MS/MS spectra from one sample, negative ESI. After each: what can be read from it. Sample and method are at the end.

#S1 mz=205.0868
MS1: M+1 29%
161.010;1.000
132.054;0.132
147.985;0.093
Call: Tentative composition C12H13O3-. Some main peaks are unassigned, so the spectrum may be mixed. Observed at 67.3 min. Energy setting: 35.

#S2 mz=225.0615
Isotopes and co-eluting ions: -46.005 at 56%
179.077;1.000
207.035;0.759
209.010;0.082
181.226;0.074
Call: Tentative composition C7H13O8-. This scan alone may not settle the call. Some main peaks are unassigned, so the spectrum may be mixed. Observed at 67.3 min. Energy setting: 35.

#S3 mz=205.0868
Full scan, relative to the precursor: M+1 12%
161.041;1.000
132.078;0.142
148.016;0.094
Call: Tentative composition C12H13O3-. Some main peaks are unassigned, so the spectrum may be mixed. Observed at 67.3 min. Energy setting: 35.

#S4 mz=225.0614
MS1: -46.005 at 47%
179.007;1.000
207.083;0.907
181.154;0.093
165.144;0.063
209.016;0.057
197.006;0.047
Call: Tentative composition C7H13O8-. This scan alone may not settle the call. Some main peaks are unassigned, so the spectrum may be mixed. Observed at 67.3 min. Energy setting: 35.

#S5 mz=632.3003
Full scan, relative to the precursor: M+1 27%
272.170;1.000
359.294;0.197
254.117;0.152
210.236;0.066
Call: Candidate ion formulas, none certain: C32H46N3O8S- (score 0.11, explains 74%). Observed at 67.4 min. Energy setting: 35.

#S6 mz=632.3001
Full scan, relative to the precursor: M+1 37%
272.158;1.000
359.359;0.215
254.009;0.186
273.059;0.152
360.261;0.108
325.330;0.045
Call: No annotation. Observed at 67.5 min. Energy setting: 35.

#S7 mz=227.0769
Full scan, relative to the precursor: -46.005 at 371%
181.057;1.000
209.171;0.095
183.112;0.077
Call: The ion is C7H15O8-. Another ion of the same compound would help confirm this. Some main peaks are unassigned, so the spectrum may be mixed. Observed at 67.5 min. Energy setting: 35.

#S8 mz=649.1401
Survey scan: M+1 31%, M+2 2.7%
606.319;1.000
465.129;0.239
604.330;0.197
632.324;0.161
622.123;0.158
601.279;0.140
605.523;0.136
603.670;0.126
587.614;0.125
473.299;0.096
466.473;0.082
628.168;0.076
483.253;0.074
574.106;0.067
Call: Tentative composition C29H29O17-. Some main peaks are unassigned, so the spectrum may be mixed. Observed at 67.5 min. Energy setting: 35.

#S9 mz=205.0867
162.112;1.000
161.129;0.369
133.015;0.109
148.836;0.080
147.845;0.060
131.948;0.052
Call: Tentative composition C12H13O3-. This scan alone may not settle the call. Some main peaks are unassigned, so the spectrum may be mixed. The spectrum may be mixed. Observed at 67.6 min. Energy setting: 35.

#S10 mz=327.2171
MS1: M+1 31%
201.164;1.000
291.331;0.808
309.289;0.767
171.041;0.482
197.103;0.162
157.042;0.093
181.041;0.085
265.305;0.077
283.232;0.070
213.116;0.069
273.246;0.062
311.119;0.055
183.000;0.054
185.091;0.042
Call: Tentative composition C18H31O5-. Some main peaks are unassigned, so the spectrum may be mixed. Observed at 67.6 min. Energy setting: 35.

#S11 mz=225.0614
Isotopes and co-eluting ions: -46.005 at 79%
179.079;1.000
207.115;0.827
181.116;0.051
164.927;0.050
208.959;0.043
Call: Tentative composition C7H13O8-. Another ion of the same compound would help confirm this. Some main peaks are unassigned, so the spectrum may be mixed. Observed at 67.7 min. Energy setting: 35.

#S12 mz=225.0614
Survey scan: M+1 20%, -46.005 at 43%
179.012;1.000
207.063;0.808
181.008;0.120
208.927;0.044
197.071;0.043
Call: Tentative composition C7H13O8-. Another ion of the same compound would help confirm this. Some main peaks are unassigned, so the spectrum may be mixed. Observed at 67.7 min. Energy setting: 35.

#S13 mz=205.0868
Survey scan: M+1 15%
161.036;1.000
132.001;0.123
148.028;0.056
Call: Tentative composition C12H13O3-. Some main peaks are unassigned, so the spectrum may be mixed. Observed at 67.7 min. Energy setting: 35.

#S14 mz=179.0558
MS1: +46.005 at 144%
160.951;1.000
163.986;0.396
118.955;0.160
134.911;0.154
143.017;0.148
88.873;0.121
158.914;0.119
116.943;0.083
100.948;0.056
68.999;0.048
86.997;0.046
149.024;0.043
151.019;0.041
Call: Tentative composition C6H11O6-. This scan alone may not settle the call. Some main peaks are unassigned, so the spectrum may be mixed. Observed at 67.8 min. Energy setting: 35.

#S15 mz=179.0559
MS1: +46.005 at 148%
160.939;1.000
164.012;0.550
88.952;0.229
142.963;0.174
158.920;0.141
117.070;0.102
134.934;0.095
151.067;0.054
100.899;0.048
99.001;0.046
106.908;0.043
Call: Tentative composition C6H11O6-. Some main peaks are unassigned, so the spectrum may be mixed. Observed at 67.9 min. Energy setting: 35.

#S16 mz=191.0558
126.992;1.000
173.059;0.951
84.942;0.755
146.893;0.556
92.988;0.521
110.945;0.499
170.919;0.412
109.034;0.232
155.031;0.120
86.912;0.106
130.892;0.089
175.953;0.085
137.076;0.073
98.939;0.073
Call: Tentative composition C7H11O6-. Some main peaks are unassigned, so the spectrum may be mixed. Observed at 67.9 min. Energy setting: 35.

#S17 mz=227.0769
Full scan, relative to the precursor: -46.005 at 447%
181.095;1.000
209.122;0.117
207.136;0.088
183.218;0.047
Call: The ion is C7H15O8-. Another ion of the same compound would help confirm this. Some main peaks are unassigned, so the spectrum may be mixed. Observed at 68.0 min. Energy setting: 35.

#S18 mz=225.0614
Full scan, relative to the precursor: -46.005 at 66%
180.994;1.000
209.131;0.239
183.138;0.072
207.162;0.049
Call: Tentative composition C7H13O8-. This scan alone may not settle the call. Some main peaks are unassigned, so the spectrum may be mixed. Observed at 68.0 min. Energy setting: 35.

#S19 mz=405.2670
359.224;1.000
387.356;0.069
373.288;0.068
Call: Candidate ion formulas, none certain: C24H38ClN2O- (score 0.08, explains 38%). Precursor loses C2H6O to 359.224. Observed at 68.1 min. Energy setting: 35.

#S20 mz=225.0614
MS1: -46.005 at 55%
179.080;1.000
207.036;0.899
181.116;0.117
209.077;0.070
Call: Tentative composition C7H13O8-. This scan alone may not settle the call. Some main peaks are unassigned, so the spectrum may be mixed. Observed at 68.2 min. Energy setting: 35.

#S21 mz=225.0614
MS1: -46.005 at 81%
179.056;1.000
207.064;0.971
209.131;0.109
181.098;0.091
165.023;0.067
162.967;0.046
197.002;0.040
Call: The ion is C7H13O8-. Some main peaks are unassigned, so the spectrum may be mixed. Observed at 68.2 min. Energy setting: 35.

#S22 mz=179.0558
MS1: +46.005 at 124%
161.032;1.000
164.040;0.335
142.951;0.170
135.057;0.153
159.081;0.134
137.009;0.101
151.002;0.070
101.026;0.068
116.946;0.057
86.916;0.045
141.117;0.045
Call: Tentative composition C6H11O6-. Some main peaks are unassigned, so the spectrum may be mixed. Observed at 68.2 min. Energy setting: 35.

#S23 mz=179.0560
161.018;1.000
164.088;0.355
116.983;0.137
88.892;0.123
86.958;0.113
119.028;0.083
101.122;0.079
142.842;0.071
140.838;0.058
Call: Tentative composition C6H11O6-. Some main peaks are unassigned, so the spectrum may be mixed. The spectrum may be mixed. Observed at 68.4 min. Energy setting: 35.

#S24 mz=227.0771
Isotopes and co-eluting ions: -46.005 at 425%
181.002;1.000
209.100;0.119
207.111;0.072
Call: The ion is C7H15O8-. Another ion of the same compound would help confirm this. Some main peaks are unassigned, so the spectrum may be mixed. Observed at 68.4 min. Energy setting: 35.

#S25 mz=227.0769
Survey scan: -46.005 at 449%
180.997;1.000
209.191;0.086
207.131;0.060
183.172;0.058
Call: The ion is C7H15O8-. Another ion of the same compound would help confirm this. Some main peaks are unassigned, so the spectrum may be mixed. Observed at 68.5 min. Energy setting: 35.

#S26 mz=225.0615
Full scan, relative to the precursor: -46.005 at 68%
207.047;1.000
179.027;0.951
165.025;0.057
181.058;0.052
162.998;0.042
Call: Tentative composition C7H13O8-. Another ion of the same compound would help confirm this. Observed at 68.5 min. Energy setting: 35.

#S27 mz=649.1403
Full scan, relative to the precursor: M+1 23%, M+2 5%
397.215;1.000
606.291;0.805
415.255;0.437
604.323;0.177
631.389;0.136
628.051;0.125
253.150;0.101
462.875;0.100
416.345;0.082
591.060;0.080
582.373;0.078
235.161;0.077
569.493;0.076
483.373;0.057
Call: Tentative composition C29H29O17-. This scan alone may not settle the call. Some main peaks are unassigned, so the spectrum may be mixed. Observed at 68.6 min. Energy setting: 35.

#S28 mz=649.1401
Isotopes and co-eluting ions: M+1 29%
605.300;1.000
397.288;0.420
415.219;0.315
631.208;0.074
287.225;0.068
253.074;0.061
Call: Tentative composition C29H29O17-. This scan alone may not settle the call. Some main peaks are unassigned, so the spectrum may be mixed. Observed at 68.7 min. Energy setting: 35.

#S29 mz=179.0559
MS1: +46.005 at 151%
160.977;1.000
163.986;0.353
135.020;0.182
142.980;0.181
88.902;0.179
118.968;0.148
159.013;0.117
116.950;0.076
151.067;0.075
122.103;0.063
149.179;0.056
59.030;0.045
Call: Tentative composition C6H11O6-. This scan alone may not settle the call. Some main peaks are unassigned, so the spectrum may be mixed. Observed at 68.7 min. Energy setting: 35.

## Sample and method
Listed for the study as a whole: Petroselinum crispum, blank sample
MS platform: LTQ-FT (Thermo Fisher Scientific)
This injection: cultivar: Paramount; organism: Petroselinum crispum; tissue: shoot; treatment: cultivation shelf grown
Title: LC-MS analysis of parsley
